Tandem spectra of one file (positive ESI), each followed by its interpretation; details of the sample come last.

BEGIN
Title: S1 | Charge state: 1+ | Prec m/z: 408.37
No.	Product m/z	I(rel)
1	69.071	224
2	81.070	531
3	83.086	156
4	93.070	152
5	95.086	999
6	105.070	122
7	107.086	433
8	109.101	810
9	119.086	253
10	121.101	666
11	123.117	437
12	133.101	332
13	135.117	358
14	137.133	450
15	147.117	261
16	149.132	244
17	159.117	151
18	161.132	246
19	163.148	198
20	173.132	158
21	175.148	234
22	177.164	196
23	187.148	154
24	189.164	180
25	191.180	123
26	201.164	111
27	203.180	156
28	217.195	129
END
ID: Ion formula probably C30H47+. The selected precursor is its M+1 isotope peak. Estimated probability 0.85. Elutes at 8.2 min.

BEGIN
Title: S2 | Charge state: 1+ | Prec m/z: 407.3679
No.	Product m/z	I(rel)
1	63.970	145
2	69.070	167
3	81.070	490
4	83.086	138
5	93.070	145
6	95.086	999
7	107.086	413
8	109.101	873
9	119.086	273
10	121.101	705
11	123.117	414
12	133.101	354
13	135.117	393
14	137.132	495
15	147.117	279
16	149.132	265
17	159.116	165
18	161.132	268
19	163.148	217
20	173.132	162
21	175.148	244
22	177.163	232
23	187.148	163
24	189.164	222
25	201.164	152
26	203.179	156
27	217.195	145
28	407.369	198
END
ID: By mass alone: 173.132 C13H17+, 163.148 C12H19+, 161.132 C12H17+, 149.132 C11H17+, 147.117 C11H15+, 137.132 C10H17+, 135.117 C10H15+, 133.101 C10H13+, 123.117 C9H15+, 119.086 C9H11+, 109.101 C8H13+, 107.086 C8H11+, 95.086 C7H11+, 93.070 C7H9+, 83.086 C6H11+, 81.070 C6H9+, 69.070 C5H9+. Elutes at 8.2 min.

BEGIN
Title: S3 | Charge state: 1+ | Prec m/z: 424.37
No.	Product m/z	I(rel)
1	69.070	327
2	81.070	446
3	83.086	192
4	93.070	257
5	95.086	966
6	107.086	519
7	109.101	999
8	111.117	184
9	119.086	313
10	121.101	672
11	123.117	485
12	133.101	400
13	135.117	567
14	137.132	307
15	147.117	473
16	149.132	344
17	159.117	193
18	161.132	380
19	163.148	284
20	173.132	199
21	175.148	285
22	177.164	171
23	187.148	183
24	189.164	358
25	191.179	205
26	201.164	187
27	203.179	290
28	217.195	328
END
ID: By mass alone: 173.132 C13H17+, 163.148 C12H19+, 161.132 C12H17+, 159.117 C12H15+, 149.132 C11H17+, 147.117 C11H15+, 137.132 C10H17+, 135.117 C10H15+, 133.101 C10H13+, 123.117 C9H15+, 119.086 C9H11+, 111.117 C8H15+, 109.101 C8H13+, 107.086 C8H11+, 95.086 C7H11+, 93.070 C7H9+, 83.086 C6H11+, 81.070 C6H9+, 69.070 C5H9+. Elutes at 8.2 min.

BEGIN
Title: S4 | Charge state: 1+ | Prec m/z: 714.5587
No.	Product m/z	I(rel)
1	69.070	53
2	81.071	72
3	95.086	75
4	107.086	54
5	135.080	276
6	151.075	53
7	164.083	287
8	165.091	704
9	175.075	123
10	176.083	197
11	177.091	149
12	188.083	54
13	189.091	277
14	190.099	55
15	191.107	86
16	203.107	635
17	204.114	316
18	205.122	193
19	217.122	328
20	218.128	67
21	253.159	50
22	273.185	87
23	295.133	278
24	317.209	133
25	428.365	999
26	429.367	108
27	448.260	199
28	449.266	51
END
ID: By mass alone: 135.080 C9H11O+, 107.086 C8H11+, 95.086 C7H11+, 69.070 C5H9+. Elutes at 8.2 min.

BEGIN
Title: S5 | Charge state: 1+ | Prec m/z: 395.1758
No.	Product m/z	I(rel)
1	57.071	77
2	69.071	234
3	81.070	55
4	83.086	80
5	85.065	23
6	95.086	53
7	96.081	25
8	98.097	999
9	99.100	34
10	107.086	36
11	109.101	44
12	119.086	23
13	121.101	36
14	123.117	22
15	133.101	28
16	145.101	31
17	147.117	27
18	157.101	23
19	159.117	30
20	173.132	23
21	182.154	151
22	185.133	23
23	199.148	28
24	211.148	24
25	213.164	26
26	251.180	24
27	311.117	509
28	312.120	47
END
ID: By mass alone: 98.097 C6H12N+, 95.086 C7H11+, 83.086 C6H11+, 81.070 C6H9+, 69.071 C5H9+. Elutes at 8.2 min.

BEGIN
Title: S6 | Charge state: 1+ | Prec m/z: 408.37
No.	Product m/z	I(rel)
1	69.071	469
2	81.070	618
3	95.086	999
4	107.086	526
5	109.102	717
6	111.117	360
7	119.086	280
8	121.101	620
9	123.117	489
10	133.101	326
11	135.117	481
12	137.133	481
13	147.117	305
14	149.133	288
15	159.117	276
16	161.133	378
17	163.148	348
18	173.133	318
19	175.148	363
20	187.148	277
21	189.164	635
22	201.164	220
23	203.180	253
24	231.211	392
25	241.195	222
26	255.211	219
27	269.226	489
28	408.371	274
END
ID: Ion formula probably C30H47+. The selected precursor is its M+1 isotope peak. Estimated probability 0.86. Elutes at 8.2 min.

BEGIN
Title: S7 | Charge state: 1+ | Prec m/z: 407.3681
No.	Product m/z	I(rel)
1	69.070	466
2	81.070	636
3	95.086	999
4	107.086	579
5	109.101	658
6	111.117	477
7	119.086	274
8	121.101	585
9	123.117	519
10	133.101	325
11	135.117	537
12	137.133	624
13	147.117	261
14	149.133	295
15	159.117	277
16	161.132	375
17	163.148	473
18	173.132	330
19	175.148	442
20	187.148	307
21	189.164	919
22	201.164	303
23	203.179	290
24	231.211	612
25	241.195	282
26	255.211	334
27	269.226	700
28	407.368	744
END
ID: By mass alone: 173.132 C13H17+, 163.148 C12H19+, 161.132 C12H17+, 159.117 C12H15+, 149.133 C11H17+, 147.117 C11H15+, 137.133 C10H17+, 135.117 C10H15+, 133.101 C10H13+, 123.117 C9H15+, 119.086 C9H11+, 111.117 C8H15+, 109.101 C8H13+, 107.086 C8H11+, 95.086 C7H11+, 81.070 C6H9+, 69.070 C5H9+. Elutes at 8.2 min.

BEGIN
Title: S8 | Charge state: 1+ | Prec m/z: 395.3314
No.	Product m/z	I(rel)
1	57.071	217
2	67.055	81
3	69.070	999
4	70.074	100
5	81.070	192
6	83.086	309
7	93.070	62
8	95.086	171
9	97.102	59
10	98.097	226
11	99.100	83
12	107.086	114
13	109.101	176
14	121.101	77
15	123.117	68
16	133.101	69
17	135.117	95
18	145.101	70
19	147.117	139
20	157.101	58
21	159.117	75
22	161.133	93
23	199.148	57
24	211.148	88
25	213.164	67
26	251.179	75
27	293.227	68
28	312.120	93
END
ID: By mass alone: 161.133 C12H17+, 159.117 C12H15+, 157.101 C12H13+, 147.117 C11H15+, 145.101 C11H13+, 135.117 C10H15+, 133.101 C10H13+, 123.117 C9H15+, 109.101 C8H13+, 107.086 C8H11+, 98.097 C6H12N+, 97.102 C7H13+, 95.086 C7H11+, 93.070 C7H9+, 83.086 C6H11+, 81.070 C6H9+, 69.070 C5H9+, 67.055 C5H7+. Elutes at 8.2 min.

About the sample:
Organism or sample type: Euphorbiaceae
Acquired on: Q-Exactive Plus
Study design: A collection of crude ethyl acetate extracts from New Caledonian Euphorbiaceae plant species, profiled by untargeted LC-MS/MS for natural product discovery and molecular networking. Each run is a different plant sample, so there is no designed comparison between conditions.
Preparation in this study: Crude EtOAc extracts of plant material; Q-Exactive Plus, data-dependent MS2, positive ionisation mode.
Extract: ethyl acetate
Setting: New Caledonia
Method: Q-Exactive Plus, ddMS2, positive mode
Material: plant crude extract
Data set: New Caledonian Euphorbiaceae part1
